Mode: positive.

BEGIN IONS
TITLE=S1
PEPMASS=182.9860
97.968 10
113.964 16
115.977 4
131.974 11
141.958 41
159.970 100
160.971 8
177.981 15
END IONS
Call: Likely inorganic or metal-containing ion. tR 14.4 min.

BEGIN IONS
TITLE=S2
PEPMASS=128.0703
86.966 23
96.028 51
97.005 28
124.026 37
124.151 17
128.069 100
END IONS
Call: Tentative composition C6H10NO2+. tR 14.7 min.

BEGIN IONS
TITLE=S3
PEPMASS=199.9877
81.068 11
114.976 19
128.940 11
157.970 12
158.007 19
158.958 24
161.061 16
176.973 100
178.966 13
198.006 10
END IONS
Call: Likely inorganic or metal-containing ion. This scan alone may not settle the call. tR 14.6 min.

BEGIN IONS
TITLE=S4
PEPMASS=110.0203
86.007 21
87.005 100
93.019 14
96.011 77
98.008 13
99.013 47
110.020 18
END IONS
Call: Probably not a sample metabolite as such: magnesium adduct ion, MgC2H4N3O+. This scan alone may not settle the call. tR 14.4 min.

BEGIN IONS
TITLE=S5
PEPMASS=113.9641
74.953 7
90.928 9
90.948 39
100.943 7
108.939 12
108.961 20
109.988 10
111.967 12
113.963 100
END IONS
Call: Probably not a sample metabolite as such: iron adduct ion, FeC2H4NO+. This scan alone may not settle the call. tR 14.2 min.

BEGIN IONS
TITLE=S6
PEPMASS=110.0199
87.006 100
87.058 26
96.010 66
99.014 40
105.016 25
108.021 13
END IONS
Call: Probably not a sample metabolite as such: magnesium adduct ion, MgC2H7O2Na+. This scan alone may not settle the call. tR 14.8 min.

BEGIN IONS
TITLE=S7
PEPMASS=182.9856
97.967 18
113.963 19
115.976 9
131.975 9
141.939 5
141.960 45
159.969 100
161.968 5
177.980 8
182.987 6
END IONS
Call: Likely inorganic or metal-containing ion. tR 14.4 min.

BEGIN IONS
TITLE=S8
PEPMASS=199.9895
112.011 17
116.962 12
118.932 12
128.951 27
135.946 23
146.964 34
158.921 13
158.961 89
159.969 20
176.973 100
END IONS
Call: Likely inorganic or metal-containing ion. tR 14.5 min.

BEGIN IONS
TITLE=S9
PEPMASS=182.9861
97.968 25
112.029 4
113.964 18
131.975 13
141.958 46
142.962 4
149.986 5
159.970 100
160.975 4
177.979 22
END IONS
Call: Likely inorganic or metal-containing ion. tR 14.4 min.

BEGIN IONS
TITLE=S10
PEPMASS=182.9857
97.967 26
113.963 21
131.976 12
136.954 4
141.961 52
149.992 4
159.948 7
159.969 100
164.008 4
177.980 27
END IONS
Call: Likely inorganic or metal-containing ion. tR 14.9 min.

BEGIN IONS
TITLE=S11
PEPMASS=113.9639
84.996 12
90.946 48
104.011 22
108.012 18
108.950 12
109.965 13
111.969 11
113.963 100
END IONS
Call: Likely inorganic or metal-containing ion. This scan alone may not settle the call. tR 14.3 min.

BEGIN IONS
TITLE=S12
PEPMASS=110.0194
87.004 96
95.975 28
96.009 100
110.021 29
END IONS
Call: Probably not a sample metabolite as such: magnesium adduct ion, MgC2H7O2Na+. This scan alone may not settle the call. tR 14.7 min.

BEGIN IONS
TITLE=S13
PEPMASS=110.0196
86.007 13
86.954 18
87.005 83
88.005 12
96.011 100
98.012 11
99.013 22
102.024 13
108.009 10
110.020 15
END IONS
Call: Probably not a sample metabolite as such: magnesium adduct ion, MgC2H7O2Na+. tR 14.5 min.

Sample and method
Sample origin: Mus musculus
Acquired on: Bruker impact HD (Q-TOF)
Preparation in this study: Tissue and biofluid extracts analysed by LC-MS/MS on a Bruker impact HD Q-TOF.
Material: fetal liver
Treatment: saline (vehicle control)
Time: embryonic day 17.5
Title: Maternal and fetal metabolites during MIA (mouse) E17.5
